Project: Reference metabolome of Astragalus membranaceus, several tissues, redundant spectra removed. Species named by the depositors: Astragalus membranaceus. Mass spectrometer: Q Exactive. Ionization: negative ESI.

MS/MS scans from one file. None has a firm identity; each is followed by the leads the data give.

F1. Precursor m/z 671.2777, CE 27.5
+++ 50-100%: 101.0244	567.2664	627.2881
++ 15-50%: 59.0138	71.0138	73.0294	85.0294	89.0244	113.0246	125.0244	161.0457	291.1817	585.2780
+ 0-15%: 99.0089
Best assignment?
Precursor loses CO2 to 627.2881, C3H2O3 to 585.2780. Formula candidates: C28H47O18- (score 0.63, explains 97%); C39H44O8P- (score 0.27, explains 100%). Assuming C28H47O18-: fragment formulas: 627.2881 C27H47O16-, 585.2780 C25H45O15-, 567.2664 C25H43O14-, 291.1817 C14H27O6-, 161.0457 C6H9O5-, 125.0244 C6H5O3-, 113.0246 C5H5O3-, 101.0244 C4H5O3-, 99.0089 C4H3O3-, 89.0244 C3H5O3-, 85.0294 C4H5O2-, 73.0294 C3H5O2-, 71.0138 C3H3O2-, 59.0138 C2H3O2-.

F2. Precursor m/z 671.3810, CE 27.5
+++ 50-100%: 59.0139 [C2H3O2-]	611.3600 [C36H51O8-]
++ 15-50%: 629.3703 [C36H53O9-]	671.3802 [C38H55O10- precursor]
+ 0-15%: 71.0139 [C3H3O2-]	73.0294 [C3H5O2-]	85.0294 [C4H5O2-]	89.0244 [C3H5O3-]	101.0244 [C4H5O3-]	113.0247 [C5H5O3-]	297.1864 [C20H25O2-]
What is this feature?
Tentative composition C38H55O10-. Estimated probability 0.81.

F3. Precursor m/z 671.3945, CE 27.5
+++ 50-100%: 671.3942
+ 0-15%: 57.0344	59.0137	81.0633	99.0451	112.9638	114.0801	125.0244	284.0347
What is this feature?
Fragments with one fitting formula: 125.0244 C6H5O3-, 99.0451 C5H7O2-, 59.0137 C2H3O2-, 57.0344 C3H5O-.
